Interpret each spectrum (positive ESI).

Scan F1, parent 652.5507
strong (>30%): 85.028 [C4H5O2+] 652.549 [precursor]
medium (5-30%): 81.070 [C6H9+] 95.086 [C7H11+] 109.101 [C8H13+] 123.117 [C9H15+] 144.102 [C7H14NO2+] 165.164 [C12H21+] 189.163 [C14H21+] 207.174 [C14H23O+]
weak (<5%): 69.070 83.086 85.102 93.070 97.065 97.101 99.045 107.086 111.117 121.101 123.081 [C8H11O+] 133.100 135.117 137.132 147.118 149.134 157.048 163.148 [C12H19+] 285.279 309.209 311.222 339.251
Identity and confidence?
Ion C39H74NO6+, likely [M]+ of C39H74NO6; structure open. This scan alone may not settle the call. Elutes at 20.8 min.

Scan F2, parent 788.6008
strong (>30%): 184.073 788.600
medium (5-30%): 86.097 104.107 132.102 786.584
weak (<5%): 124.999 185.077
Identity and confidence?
Low-mass fragments fit 132.102 C6H14NO2+, 104.107 C5H14NO+, 86.097 C5H12N+. Possible markers: 104.107 (choline). Elutes at 20.8 min.

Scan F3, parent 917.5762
strong (>30%): 917.576 [precursor]
medium (5-30%): 552.272 565.245 [C33H33N4O5+] 579.259 [C34H35N4O5+] 580.265 607.255 [C35H35N4O6+] 639.281 [C36H39N4O7+] 640.283
weak (<5%): 480.253 [C32H34NO3+] 503.244 504.249 521.255 551.266 [C33H35N4O4+] 553.276 566.246 581.270 606.247 608.258 621.272 638.268 641.284 885.552 [C55H73N4O6+ (CH4O lost)]
Identity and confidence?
Ion formula probably C56H77N4O7+. Elutes at 20.8 min.
Candidates for C56H76N4O7 [M+H]+, with the chance of each: C=Cc1c(C)c2cc3nc(c4c5nc(cc6[nH]c(cc1[nH]2)c(C)c6CC)C(C)=C5C(=O)OC4(OC)C(=O)OC)C(CCC(=O)OCC=C(C)CCCC(C)CCCC(C)CCCC(C)C)C3C, p=50%; none of these, p=50%

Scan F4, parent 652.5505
strong (>30%): 85.028 [C4H5O2+] 652.549 [precursor]
medium (5-30%): 81.070 [C6H9+] 95.086 [C7H11+] 97.101 [C7H13+] 99.045 [C5H7O2+] 109.101 [C8H13+] 144.102 [C7H14NO2+] 163.148 [C12H19+] 165.164 [C12H21+] 189.165 207.175 [C14H23O+]
weak (<5%): 83.086 85.101 86.032 103.040 107.086 109.064 111.118 121.102 [C9H13+] 123.081 123.117 [C9H15+] 133.101 147.117 149.133 [C11H17+] 171.065 208.178 285.279 309.207 339.254 650.531
Best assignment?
Ion C39H74NO6+, likely [M]+ of C39H74NO6; structure open. This scan alone may not settle the call. Elutes at 20.8 min.

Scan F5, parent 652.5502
strong (>30%): 85.029 [C4H5O2+] 652.549 [precursor]
medium (5-30%): 81.070 [C6H9+] 95.086 [C7H11+] 109.101 [C8H13+] 123.117 [C9H15+] 144.102 [C7H14NO2+] 165.164 [C12H21+] 189.164 [C14H21+] 207.175 [C14H23O+]
weak (<5%): 83.086 [C6H11+] 93.070 97.065 97.101 [C7H13+] 99.044 [C5H7O2+] 111.081 121.101 123.080 133.100 135.117 149.134 163.148 [C12H19+] 166.168 257.248 285.280 309.208 311.222 339.255 368.281 650.535
Identity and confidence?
Ion C39H74NO6+, likely [M]+ of C39H74NO6; structure open. This scan alone may not settle the call. Elutes at 20.8 min.

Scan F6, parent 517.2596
strong (>30%): 517.259 [precursor]
medium (5-30%): 488.220 [C31H28N4O2+•]
weak (<5%): 489.262 502.237 [C32H30N4O2+•]
What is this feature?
Ion C33H33N4O2+, likely [M+H]+ of C33H32N4O2; structure open. Elutes at 20.8 min.

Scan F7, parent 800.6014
strong (>30%): 104.107 [C5H14NO+] 800.604 [precursor]
medium (5-30%): 132.102 [C6H14NO2+]
weak (<5%): 73.028 86.097 [C5H12N+] 105.111 133.105 178.108 [C7H16NO4+] 184.074 472.363 [C26H50NO6+] 473.366 490.374 544.363 [C32H50NO6+] 545.367 562.374
What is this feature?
Ion formula probably C48H82NO8+. Elutes at 20.9 min.

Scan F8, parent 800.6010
strong (>30%): 104.107 [C5H14NO+] 800.604 [precursor]
medium (5-30%): 132.102 [C6H14NO2+]
weak (<5%): 73.028 86.097 [C5H12N+] 105.110 133.105 178.107 [C7H16NO4+] 472.363 [C26H50NO6+] 473.366 490.373 544.363 [C32H50NO6+] 545.366
What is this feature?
Ion formula probably C48H82NO8+. Elutes at 20.9 min.

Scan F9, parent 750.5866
strong (>30%): 104.107 [C5H14NO+] 132.102 [C6H14NO2+] 748.570 750.584 [precursor]
medium (5-30%): 105.111 178.107 [C7H16NO4+] 361.273 [C23H37O3+] 392.292 [C24H40O4+•]
weak (<5%): 73.029 79.054 81.069 86.096 91.055 93.070 95.086 97.065 105.070 107.086 109.102 119.086 121.102 129.054 131.086 133.103 135.117 184.075 203.179 294.315 307.300 362.278 472.359 484.280 494.346 611.538 [C41H71O3+]
Best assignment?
Ion C44H80NO8+, likely [M+H]+ of C44H79NO8; structure open. Likely class: Glycerolipids. Elutes at 20.9 min.

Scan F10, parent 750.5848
strong (>30%): 104.107 [C5H14NO+] 132.102 [C6H14NO2+] 748.569 750.584 [precursor]
medium (5-30%): 105.110 178.107 [C7H16NO4+] 361.274 [C23H37O3+] 392.292 [C24H40O4+•]
weak (<5%): 73.028 79.054 81.069 86.097 [C5H12N+] 91.054 93.070 95.086 97.065 105.070 107.085 109.101 119.085 121.101 129.054 131.085 133.103 135.117 147.116 184.074 203.180 269.226 294.315 307.299 330.279 362.276 472.364 484.282 611.538 [C41H71O3+]
Annotation?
Ion C44H80NO8+, likely [M+H]+ of C44H79NO8; structure open. Likely class: Glycerolipids. Elutes at 20.9 min.

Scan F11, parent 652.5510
strong (>30%): 85.028 [C4H5O2+] 652.549 [precursor]
medium (5-30%): 81.070 [C6H9+] 83.086 [C6H11+] 95.085 [C7H11+] 97.101 [C7H13+] 109.101 [C8H13+] 123.117 [C9H15+] 144.103 [C7H14NO2+] 163.148 [C12H19+] 165.164 [C12H21+] 189.163 [C14H21+] 207.174 [C14H23O+]
weak (<5%): 69.069 71.085 85.101 86.031 93.070 96.089 99.044 107.086 111.080 123.081 [C8H11O+] 133.101 [C10H13+] 135.117 149.133 [C11H17+] 309.210 368.279
What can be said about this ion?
Ion C39H74NO6+, likely [M]+ of C39H74NO6; structure open. This scan alone may not settle the call. Elutes at 20.9 min.

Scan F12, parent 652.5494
strong (>30%): 85.028 [C4H5O2+] 652.549 [precursor]
medium (5-30%): 81.070 [C6H9+] 95.086 [C7H11+] 109.101 [C8H13+] 123.117 [C9H15+] 144.102 [C7H14NO2+] 165.164 [C12H21+] 189.164 [C14H21+] 207.174 [C14H23O+]
weak (<5%): 83.086 [C6H11+] 85.102 86.032 97.065 97.101 99.044 103.040 104.107 107.085 109.064 121.101 123.081 [C8H11O+] 135.116 147.117 [C11H15+] 149.133 [C11H17+] 157.050 163.149 179.179 309.205
Identity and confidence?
Ion formula probably C39H74NO6+. This scan alone may not settle the call. Elutes at 21.0 min.

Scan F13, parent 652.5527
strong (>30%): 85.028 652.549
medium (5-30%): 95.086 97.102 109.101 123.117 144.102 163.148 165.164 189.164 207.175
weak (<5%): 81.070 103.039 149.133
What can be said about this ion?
Candidate ion formulas, none certain: C39H74NO6+ (score 0.45, explains 91%). Low-mass fragments fit 165.164 C12H21+, 163.148 C12H19+, 144.102 C7H14NO2+, 123.117 C9H15+, 109.101 C8H13+, 95.086 C7H11+, 85.028 C4H5O2+, 81.070 C6H9+. Elutes at 21.0 min.

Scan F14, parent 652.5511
strong (>30%): 85.028 [C4H5O2+] 652.549 [precursor]
medium (5-30%): 81.070 [C6H9+] 83.086 [C6H11+] 95.086 [C7H11+] 109.101 [C8H13+] 121.102 [C9H13+] 144.102 [C7H14NO2+] 165.164 [C12H21+] 189.165 207.175 [C14H23O+]
Which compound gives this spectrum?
Ion formula probably C39H74NO6+. This scan alone may not settle the call. Elutes at 21.0 min.

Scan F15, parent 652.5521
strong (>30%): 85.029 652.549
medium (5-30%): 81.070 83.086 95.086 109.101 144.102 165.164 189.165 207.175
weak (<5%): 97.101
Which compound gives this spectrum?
Candidate ion formulas, none certain: C39H74NO6+ (score 0.54, explains 93%). If C39H74NO6+: fragments: 207.175 C14H23O+, 165.164 C12H21+, 109.101 C8H13+, 97.101 C7H13+, 95.086 C7H11+, 85.029 C4H5O2+, 83.086 C6H11+, 81.070 C6H9+. Elutes at 21.0 min.

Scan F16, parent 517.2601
strong (>30%): 517.260 [precursor]
medium (5-30%): 488.220 [C31H28N4O2+•] 489.226
weak (<5%): 461.269 [C31H33N4+ (C2O2 lost)] 502.237 [C32H30N4O2+•]
Best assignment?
Ion C33H33N4O2+, likely [M+H]+ of C33H32N4O2; structure open. Likely class: Tetrapyrroles and derivatives. This scan alone may not settle the call. Elutes at 21.0 min.
Candidates for C33H32N4O2 [M+H]+, with the chance of each: C=CC1=C(C)c2cc3[nH]c4c5c6[nH]c(cc7nc(cc1n2)C(C)=C7CC)c(C)c6C(=O)C5=C(O)CCC4C3C, p=28%; none of these, p=72%

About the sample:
Source: Orbicella faveolata
Mass spectrometer: impact II
Preparation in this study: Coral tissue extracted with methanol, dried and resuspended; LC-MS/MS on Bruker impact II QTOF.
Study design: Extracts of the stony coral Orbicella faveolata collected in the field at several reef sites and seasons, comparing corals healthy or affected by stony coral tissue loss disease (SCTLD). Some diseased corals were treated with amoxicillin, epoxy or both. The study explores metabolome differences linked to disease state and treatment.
Sample: time: Winter; treatment: amoxicillin; material: coral tissue extract; setting: ECA; health: healthy (SCTLD absent)
Title: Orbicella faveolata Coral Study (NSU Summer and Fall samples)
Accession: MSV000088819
